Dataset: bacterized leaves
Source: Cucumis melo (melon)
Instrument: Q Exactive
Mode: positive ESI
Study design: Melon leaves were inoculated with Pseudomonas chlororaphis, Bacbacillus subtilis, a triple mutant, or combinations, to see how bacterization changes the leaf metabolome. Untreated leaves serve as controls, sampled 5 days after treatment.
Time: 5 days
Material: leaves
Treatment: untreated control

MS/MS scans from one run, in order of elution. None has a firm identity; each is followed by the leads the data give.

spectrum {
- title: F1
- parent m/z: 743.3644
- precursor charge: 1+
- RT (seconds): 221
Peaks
    78.8894 3
    173.0964 4
    174.0998 4
    174.8784 3
    237.8982 4
    351.1418 43 "C16H24NaO7+"
    460.8231 4
    477.7763 4
    683.3413 100 "C36H52NaO11+ (C2H4O2 lost)"
    743.3618 60 "C38H56NaO13+ precursor"
}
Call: [M+Na]+ of C38H56O13; a weak lead is Cucurbitacin B 2-O-beta-D-glucoside, CC(=O)OC(C)(C)C=CC(=O)C(C)(O)C1C(O)CC2(C)C3CC=C4C(CC(OC5OC(CO)C(O)C(O)C5O)C(=O)C4(C)C)C3(C)C(=O)CC12C or something close to it. Class: Steroids and steroid derivatives.
Possible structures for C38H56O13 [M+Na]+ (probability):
Cucurbitacin B 2-O-beta-D-glucoside, CC(=O)OC(C)(C)C=CC(=O)C(C)(O)C1C(O)CC2(C)C3CC=C4C(CC(OC5OC(CO)C(O)C(O)C5O)C(=O)C4(C)C)C3(C)C(=O)CC12C (0.57)
other (0.43)

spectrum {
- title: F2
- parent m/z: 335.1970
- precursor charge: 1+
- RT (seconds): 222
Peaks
    86.0966 27 "C5H12N+"
    103.0540 2
    120.0809 100 "C8H10N+"
    128.1069 17 "C7H14NO+"
    156.1023 3
    163.0752 3
    180.1021 61 "C10H14NO2+"
}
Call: [M+H]+ of C18H26N2O4; a weak lead is COC(=O)C(Cc1ccccc1)NC(=O)C(CC(C)C)NC(C)=O or something close to it. Class: Carboxylic acids and derivatives.
Possible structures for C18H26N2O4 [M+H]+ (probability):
COC(=O)C(Cc1ccccc1)NC(=O)C(CC(C)C)NC(C)=O (0.63)
other (0.37)

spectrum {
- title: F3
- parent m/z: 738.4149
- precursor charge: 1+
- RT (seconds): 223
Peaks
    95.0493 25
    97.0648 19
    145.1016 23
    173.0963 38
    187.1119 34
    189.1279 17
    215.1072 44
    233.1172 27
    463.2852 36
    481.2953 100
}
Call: By mass alone: 145.1016 C11H13+, 97.0648 C6H9O+, 95.0493 C6H7O+. No formula scored well. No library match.

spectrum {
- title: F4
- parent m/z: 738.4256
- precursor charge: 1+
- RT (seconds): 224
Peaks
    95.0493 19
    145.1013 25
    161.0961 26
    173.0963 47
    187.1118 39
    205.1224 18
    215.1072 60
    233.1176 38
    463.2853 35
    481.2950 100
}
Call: By mass alone: 145.1013 C11H13+, 95.0493 C6H7O+. No formula scored well. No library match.

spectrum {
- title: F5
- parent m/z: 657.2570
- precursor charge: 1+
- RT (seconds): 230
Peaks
    138.0547 4 "C7H8NO2+"
    285.1232 8 "C16H17N2O3+"
    294.0990 8
    295.1071 2
    303.1342 4 "C16H19N2O4+"
    307.0703 7 "C17H11N2O4+"
    339.0978 100 "C18H15N2O5+"
    367.0925 29 "C19H15N2O6+"
    385.1034 33 "C19H17N2O7+"
    625.2295 22 "C34H33N4O8+ (CH4O lost)"
}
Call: Ion formula probably C35H37N4O9+. Class: Tetrapyrroles and derivatives.

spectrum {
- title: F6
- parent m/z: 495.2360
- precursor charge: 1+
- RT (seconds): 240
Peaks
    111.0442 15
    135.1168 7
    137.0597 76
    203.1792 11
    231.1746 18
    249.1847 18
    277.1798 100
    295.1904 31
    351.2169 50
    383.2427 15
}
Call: By mass alone: 135.1168 C10H15+, 111.0442 C6H7O2+. Tentative formulas, best first: C22H40O10P+ (100% of fragment height); C27H36NaO7+ (100% of fragment height). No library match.

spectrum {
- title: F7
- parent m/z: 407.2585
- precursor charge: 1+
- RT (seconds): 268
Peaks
    93.0700 13 "C7H9+"
    95.0493 15 "C6H7O+"
    119.0856 17 "C9H11+"
    143.0857 13 "C11H11+"
    145.1010 21 "C11H13+"
    151.0753 14 "C9H11O2+"
    157.1020 16 "C12H13+"
    165.0914 14 "C10H13O2+"
    171.1173 14 "C13H15+"
    407.2587 100 "C27H35O3+ precursor"
}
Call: Ion formula probably C27H35O3+.

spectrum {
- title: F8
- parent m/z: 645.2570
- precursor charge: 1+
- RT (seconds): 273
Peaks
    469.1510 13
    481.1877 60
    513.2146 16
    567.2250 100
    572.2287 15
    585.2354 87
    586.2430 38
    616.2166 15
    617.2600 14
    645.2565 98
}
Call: Neutral losses: C2H4O2 to 585.2354, C5H8O4 to 513.2146. Tentative formulas, best first: C34H37N4O9+ (93% of fragment height). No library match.

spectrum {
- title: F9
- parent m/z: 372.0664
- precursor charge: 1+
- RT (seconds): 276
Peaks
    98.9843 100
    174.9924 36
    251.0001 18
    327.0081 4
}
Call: Tentative formulas, best first: C9H20NNaO11P+ (100% of fragment height). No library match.

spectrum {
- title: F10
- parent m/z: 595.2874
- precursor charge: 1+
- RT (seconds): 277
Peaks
    79.0545 6 "C6H7+"
    81.0701 21 "C6H9+"
    93.0701 7 "C7H9+"
    95.0855 21 "C7H11+"
    107.0855 9 "C8H11+"
    119.0856 4 "C9H11+"
    121.1013 6 "C9H13+"
    135.1172 7 "C10H15+"
    335.2582 100 "C21H35O3+"
    524.2059 4
}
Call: Probably LPI 18:3, C27H47O12P, as [M+H]+.

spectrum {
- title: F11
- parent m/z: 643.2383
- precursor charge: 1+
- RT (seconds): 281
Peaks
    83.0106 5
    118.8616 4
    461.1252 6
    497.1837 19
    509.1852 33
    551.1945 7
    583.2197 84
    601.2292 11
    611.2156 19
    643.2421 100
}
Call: Neutral losses: C2H2O to 601.2292. Tentative formulas, best first: C28H44NaO13S+ (94% of fragment height). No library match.

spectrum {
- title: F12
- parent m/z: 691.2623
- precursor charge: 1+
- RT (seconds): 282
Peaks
    240.2942 5
    514.1931 6
    615.2454 29
    630.7040 6
    631.2427 6
    659.2362 96 "C36H31F3N6NaO2+ (CH4O lost)"
    691.2626 100 "C37H35F3N6NaO3+ precursor"
}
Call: Ion formula probably C37H35F3N6NaO3+.
Possible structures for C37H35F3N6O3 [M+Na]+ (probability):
COc1ccc(C(=O)N2CCN(C)CC2)cc1Nc1ncc2cc(-c3cc(NC(=O)c4cccc(C(F)(F)F)c4)ccc3C)cc(C)c2n1 (0.12)
other (0.88)

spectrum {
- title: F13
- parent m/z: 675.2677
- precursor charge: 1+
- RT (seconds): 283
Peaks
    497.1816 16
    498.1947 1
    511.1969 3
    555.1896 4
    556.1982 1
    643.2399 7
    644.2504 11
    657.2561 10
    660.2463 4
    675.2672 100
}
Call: Neutral losses: H2O to 657.2561, CH4O to 643.2399. Tentative formulas, best first: C38H40N2NaO8+ (90% of fragment height); C34H44ClN2O10+ (90% of fragment height). If right, neutral C38H40N2O8, [M+Na]+. Under C38H40N2NaO8+: assigned ions: 657.2561 C38H38N2NaO7+, 643.2399 C37H36N2NaO7+, 556.1982 C32H30NO8+. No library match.

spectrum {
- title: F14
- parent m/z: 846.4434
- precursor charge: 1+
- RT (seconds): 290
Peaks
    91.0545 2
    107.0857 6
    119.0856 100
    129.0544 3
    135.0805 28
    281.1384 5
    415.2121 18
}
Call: By mass alone: 135.0805 C9H11O+, 119.0856 C9H11+, 107.0857 C8H11+. No formula scored well. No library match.

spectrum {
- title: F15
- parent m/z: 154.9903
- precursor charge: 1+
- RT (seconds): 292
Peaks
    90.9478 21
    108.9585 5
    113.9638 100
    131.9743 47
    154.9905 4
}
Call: Reads as inorganic or metal-containing ion.

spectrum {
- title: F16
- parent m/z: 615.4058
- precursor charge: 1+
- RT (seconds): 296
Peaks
    119.0854 37 "C9H11+"
    121.1010 44 "C9H13+"
    163.1121 30 "C11H15O+"
    165.0912 28 "C10H13O2+"
    167.1069 52 "C10H15O2+"
    181.1227 46 "C11H17O2+"
    221.1523 42
    233.1535 26 "C15H21O2+"
    286.1926 35 "C19H26O2+•"
    615.4052 100 "C40H55O5+ precursor"
}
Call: Ion formula probably C40H55O5+.

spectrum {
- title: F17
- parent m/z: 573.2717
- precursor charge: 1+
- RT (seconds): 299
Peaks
    81.0701 29 "C6H9+"
    95.0854 41 "C7H11+"
    253.1341 31 "C16H17N2O+"
    313.2738 61
    332.1753 24 "C21H22N3O+"
    346.1919 34 "C22H24N3O+"
    376.1664 48 "C22H22N3O3+"
    390.1814 100 "C23H24N3O3+"
    555.2599 57 "C32H35N4O5+ (H2O lost)"
    573.2738 37 "C32H37N4O6+ precursor"
}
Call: C32H37N4O6+; most likely C32H36N4O6 as [M+H]+. No structure assigned.

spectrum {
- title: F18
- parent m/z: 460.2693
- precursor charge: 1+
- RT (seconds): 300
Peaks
    95.0492 3
    113.0599 16 "C6H9O2+"
    119.0858 10 "C9H11+"
    131.0703 5 "C6H11O3+"
    133.0649 100 "C9H9O+"
    151.0761 3
    263.1281 11 "C15H19O4+"
    281.1380 16 "C15H21O5+"
}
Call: Ion formula probably C26H38NO6+.

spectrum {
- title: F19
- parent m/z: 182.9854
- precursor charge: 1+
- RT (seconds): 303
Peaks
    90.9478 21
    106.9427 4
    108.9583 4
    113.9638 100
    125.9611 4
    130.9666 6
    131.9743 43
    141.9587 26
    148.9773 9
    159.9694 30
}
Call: Likely iron adduct ion: FeC5H7N2O2+.

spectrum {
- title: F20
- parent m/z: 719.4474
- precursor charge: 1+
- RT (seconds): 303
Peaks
    184.0739 3 "C9H12O4+•"
    189.0889 3 "C10H14NaO2+"
    204.1127 17
    243.1358 5 "C14H20NaO2+"
    247.1294 9
    269.1277 3
    301.1767 6 "C17H26NaO3+"
    397.2363 14
    523.3052 4
    719.4514 100 "C42H64NaO8+ precursor"
}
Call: Ion formula probably C42H64NaO8+.

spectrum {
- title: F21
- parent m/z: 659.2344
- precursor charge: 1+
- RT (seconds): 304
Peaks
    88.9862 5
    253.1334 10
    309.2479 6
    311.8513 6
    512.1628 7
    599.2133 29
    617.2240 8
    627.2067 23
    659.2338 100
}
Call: Neutral losses: CH4O to 627.2067, C2H2O to 617.2240, C2H4O2 to 599.2133. No formula scored well. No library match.

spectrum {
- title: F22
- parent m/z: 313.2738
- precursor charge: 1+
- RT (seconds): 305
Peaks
    81.0700 18 "C6H9+"
    83.0857 15 "C6H11+"
    85.1014 25 "C6H13+"
    95.0856 24 "C7H11+"
    97.1012 9 "C7H13+"
    109.1012 15 "C8H13+"
    137.0597 5
    248.9005 6
    257.2480 5 "C16H33O2+ (C3H4O lost)"
    313.2735 100 "C19H37O3+ precursor"
}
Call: Probably MG 16:0, C19H38O4, as [M+H-H2O]+.

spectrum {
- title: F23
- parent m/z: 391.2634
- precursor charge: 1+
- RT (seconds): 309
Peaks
    93.0700 32 "C7H9+"
    95.0493 33 "C6H7O+"
    105.0699 39 "C8H9+"
    107.0856 30 "C8H11+"
    119.0857 42 "C9H11+"
    145.1014 48 "C11H13+"
    157.1014 46 "C12H13+"
    197.1327 29 "C15H17+"
    209.1327 27 "C16H17+"
    391.2642 100 "C27H35O2+ precursor"
}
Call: Ion formula probably C27H35O2+.

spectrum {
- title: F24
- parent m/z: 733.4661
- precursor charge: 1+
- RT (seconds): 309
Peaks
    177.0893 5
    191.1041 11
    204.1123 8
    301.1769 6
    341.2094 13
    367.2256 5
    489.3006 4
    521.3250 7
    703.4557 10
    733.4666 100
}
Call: Neutral losses: CH2O to 703.4557. Tentative formulas, best first: C43H66NaO8+ (90% of fragment height). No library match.

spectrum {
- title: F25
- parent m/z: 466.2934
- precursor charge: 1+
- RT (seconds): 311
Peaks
    81.0701 16 "C6H9+"
    83.0858 6 "C6H11+"
    93.0700 5 "C7H9+"
    95.0856 15 "C7H11+"
    109.1013 7 "C8H13+"
    112.9999 15 "CH6O4P+"
    121.1013 4 "C9H13+"
    123.1169 4 "C9H15+"
    169.0263 27 "C4H10O5P+"
    337.2740 100 "C21H37O3+"
}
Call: [M+NH4]+ of C22H41O7P; a weak lead is CCCCCC=CCC=CCCCCCCCC(=O)OCC(O)COP(=O)(O)OC or something close to it. Class: Glycerophospholipids.
Possible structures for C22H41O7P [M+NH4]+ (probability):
CCCCCC=CCC=CCCCCCCCC(=O)OCC(O)COP(=O)(O)OC (0.52)
CCCCCC=CCC=CCCCCCCCC(=O)OC(CO)COP(=O)(O)OC (in silico) (0.04)
other (0.44)

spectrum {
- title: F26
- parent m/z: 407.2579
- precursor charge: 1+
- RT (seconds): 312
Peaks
    93.0700 57 "C7H9+"
    95.0493 100 "C6H7O+"
    95.0854 54 "C7H11+"
    97.0650 69 "C6H9O+"
    105.0700 73 "C8H9+"
    107.0856 73 "C8H11+"
    157.1013 58 "C12H13+"
    169.1017 51 "C13H13+"
    298.1925 78 "C20H26O2+•"
    407.2574 58 "C27H35O3+ precursor"
}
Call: Ion formula probably C27H35O3+.

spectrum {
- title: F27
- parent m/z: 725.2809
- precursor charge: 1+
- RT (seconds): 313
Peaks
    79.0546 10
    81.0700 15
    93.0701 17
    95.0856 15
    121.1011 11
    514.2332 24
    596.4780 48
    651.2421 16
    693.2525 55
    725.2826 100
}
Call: Neutral losses: CH4O to 693.2525. By mass alone: 121.1011 C9H13+, 95.0856 C7H11+, 93.0701 C7H9+, 81.0700 C6H9+, 79.0546 C6H7+. No formula scored well. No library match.

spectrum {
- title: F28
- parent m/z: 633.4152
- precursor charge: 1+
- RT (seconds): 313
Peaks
    95.0492 54 "C6H7O+"
    107.0856 49 "C8H11+"
    119.0856 51 "C9H11+"
    151.0756 57 "C9H11O2+"
    163.1120 70 "C11H15O+"
    165.0911 52 "C10H13O2+"
    181.1226 70 "C11H17O2+"
    221.1537 100 "C14H21O2+"
    286.1925 56 "C19H26O2+•"
    633.4170 54 "C40H57O6+ precursor"
}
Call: Ion formula probably C40H57O6+.

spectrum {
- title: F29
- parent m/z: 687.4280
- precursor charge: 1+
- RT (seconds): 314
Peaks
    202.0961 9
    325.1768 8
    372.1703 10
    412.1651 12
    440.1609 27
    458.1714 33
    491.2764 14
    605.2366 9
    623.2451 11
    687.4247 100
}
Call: No formula scored well. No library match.

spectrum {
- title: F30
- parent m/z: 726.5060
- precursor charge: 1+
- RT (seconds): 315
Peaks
    79.0545 16 "C6H7+"
    81.0702 29 "C6H9+"
    93.0700 18 "C7H9+"
    95.0857 25 "C7H11+"
    107.0857 12 "C8H11+"
    109.1013 13 "C8H13+"
    121.1012 14 "C9H13+"
    133.1015 9 "C10H13+"
    135.1169 9 "C10H15+"
    597.4882 100
}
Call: [M+NH4]+ of C40H69O8P; a weak lead is CCC=CCC=CCC=CCCCCCCCC(=O)OC(COC(=O)CCCCCCCC=CCC=CCCCCC)COP(=O)(O)OC or something close to it. Class: Glycerophospholipids.
Possible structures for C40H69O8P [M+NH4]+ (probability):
CCC=CCC=CCC=CCCCCCCCC(=O)OC(COC(=O)CCCCCCCC=CCC=CCCCCC)COP(=O)(O)OC (0.66)
CCC=CCC=CCC=CCCCCCCCCCC(=O)OC(COC(=O)CCCCCCCC=CCC=CCCC)COP(=O)(O)OC (0.04)
other (0.30)

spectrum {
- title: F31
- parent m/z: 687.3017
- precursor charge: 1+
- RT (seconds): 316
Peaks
    237.1389 13 "C16H17N2+"
    265.1337 18 "C17H17N2O+"
    267.1494 11 "C17H19N2O+"
    325.1541 28 "C19H21N2O3+"
    440.1610 12 "C26H22N3O4+"
    458.1713 15 "C26H24N3O5+"
    567.2645 11 "C35H37NO6+•"
    609.2722 38 "C35H37N4O6+ (C2H6O3 lost)"
    627.2822 41 "C35H39N4O7+ (C2H4O2 lost)"
    655.2770 100 "C36H39N4O8+ (CH4O lost)"
}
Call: C37H43N4O9+; most likely C37H42N4O9 as [M+H]+. No structure assigned. Class: Tetrapyrroles and derivatives.

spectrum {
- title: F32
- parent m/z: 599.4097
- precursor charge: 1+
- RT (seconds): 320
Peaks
    119.0858 15 "C9H11+"
    121.1012 17 "C9H13+"
    145.1012 18 "C11H13+"
    147.0807 19 "C10H11O+"
    157.1013 15 "C12H13+"
    165.0912 58 "C10H13O2+"
    203.1433 24 "C14H19O+"
    221.1539 100 "C14H21O2+"
    247.1692 17 "C16H23O2+"
    599.4100 39 "C40H55O4+ precursor"
}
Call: Ion formula probably C40H55O4+.

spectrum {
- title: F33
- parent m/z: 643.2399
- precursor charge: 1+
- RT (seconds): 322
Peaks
    441.1938 11
    467.1716 6
    468.1794 4
    469.1886 6
    481.1477 4
    496.1724 6 "C25H26N3O8+"
    555.2250 18 "C31H31N4O6+ (C3H4O3 lost)"
    583.2193 100 "C32H31N4O7+ (C2H4O2 lost)"
    615.2473 4 "C33H35N4O8+ (CO lost)"
    643.2416 16 "C34H35N4O9+ precursor"
}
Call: C34H35N4O9+; most likely C34H34N4O9 as [M+H]+. No structure assigned.

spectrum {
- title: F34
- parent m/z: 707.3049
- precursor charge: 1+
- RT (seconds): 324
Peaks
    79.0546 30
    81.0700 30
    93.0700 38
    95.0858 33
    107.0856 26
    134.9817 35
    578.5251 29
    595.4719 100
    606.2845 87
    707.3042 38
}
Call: By mass alone: 107.0856 C8H11+, 95.0858 C7H11+, 93.0700 C7H9+, 81.0700 C6H9+, 79.0546 C6H7+. No formula scored well. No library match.
